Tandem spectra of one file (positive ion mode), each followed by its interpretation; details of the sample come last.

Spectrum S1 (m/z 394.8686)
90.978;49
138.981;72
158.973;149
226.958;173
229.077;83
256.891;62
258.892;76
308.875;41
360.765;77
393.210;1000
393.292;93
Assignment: Reads as salt cluster ion (C3H7O8Cl2Na5K+). A better scan would help confirm this. Confidence 0.94. Observed at 579 s.

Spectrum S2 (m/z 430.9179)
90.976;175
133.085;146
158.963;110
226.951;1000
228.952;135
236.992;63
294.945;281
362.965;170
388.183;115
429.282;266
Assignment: Likely inorganic or metal-containing ion. Confidence 0.80. Observed at 594 s.

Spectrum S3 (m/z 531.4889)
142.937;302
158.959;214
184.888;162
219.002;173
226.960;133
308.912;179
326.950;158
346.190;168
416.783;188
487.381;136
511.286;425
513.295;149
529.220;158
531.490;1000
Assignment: Ion formula C32H64N2NaO2+; adduct and structure open. Another ion of the same compound would help confirm this. Some main peaks are unassigned, so the spectrum may be mixed. Observed at 584 s.

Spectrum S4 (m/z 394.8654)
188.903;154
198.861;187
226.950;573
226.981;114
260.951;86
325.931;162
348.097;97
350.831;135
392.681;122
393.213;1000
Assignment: Reads as salt cluster ion (C3H7O8Cl2Na5K+). A better scan would help confirm this. Confidence 0.93. Observed at 588 s.

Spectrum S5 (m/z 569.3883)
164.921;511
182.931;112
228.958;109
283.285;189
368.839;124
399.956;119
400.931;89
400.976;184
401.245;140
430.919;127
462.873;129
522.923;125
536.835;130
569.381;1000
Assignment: Tentative composition C33H54NaO6+. Another ion of the same compound would help confirm this. Some main peaks are unassigned, so the spectrum may be mixed. Observed at 585 s.

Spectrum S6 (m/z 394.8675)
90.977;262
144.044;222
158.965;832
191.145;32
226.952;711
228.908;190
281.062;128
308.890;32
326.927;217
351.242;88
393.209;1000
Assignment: Likely inorganic or metal-containing ion. Confidence 0.80. Observed at 590 s.

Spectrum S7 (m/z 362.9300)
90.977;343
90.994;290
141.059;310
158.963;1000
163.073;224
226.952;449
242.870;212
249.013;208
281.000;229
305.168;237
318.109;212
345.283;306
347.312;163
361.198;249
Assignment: Likely inorganic or metal-containing ion. A better scan would help confirm this. Confidence 0.78. Observed at 583 s.

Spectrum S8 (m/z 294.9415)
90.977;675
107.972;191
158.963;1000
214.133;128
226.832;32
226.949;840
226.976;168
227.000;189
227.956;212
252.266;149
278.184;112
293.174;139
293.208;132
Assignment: Reads as salt cluster ion (C4O4F6Na3+). Confidence 0.97. Observed at 595 s.

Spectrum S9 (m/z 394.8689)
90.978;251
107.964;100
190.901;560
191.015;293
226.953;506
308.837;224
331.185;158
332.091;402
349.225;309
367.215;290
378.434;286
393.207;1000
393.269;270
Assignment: Likely inorganic or metal-containing ion. A better scan would help confirm this. Confidence 0.77. Observed at 580 s.

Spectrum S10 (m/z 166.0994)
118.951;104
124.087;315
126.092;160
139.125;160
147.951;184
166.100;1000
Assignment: Likely formula C8H11N3O ([M+H]+, ion C8H12N3O+). Class: Organonitrogen compounds. A better scan would help confirm this. Confidence 0.87. Observed at 589 s.
Peaks: 124.087 C6H10N3+ (C2H2O lost); 126.092 C7H12NO+ (CN2 lost)

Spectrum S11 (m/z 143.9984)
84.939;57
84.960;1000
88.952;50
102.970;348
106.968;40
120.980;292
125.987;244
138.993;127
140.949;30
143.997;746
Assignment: Likely inorganic or metal-containing ion. Confidence 0.80. Observed at 600 s.

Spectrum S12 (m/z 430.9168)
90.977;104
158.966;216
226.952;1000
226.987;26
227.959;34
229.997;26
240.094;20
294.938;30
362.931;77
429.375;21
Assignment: Likely inorganic or metal-containing ion. Confidence 0.80. Observed at 597 s.

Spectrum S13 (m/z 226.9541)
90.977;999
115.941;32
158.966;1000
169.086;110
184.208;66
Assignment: Reads as salt cluster ion (C3H3O6Na4+). A better scan would help confirm this. Confidence 0.89. Observed at 596 s.

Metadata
Organism: Homo sapiens
MS platform: maXis
Sample metadata: material: facial skin swab; method: C18 reverse phase, ESI positive, maXis; clinical group: healthy; extract: ethanol-water 1:1
Dataset: Shiseido skin samples
Tags: skin, beauty products
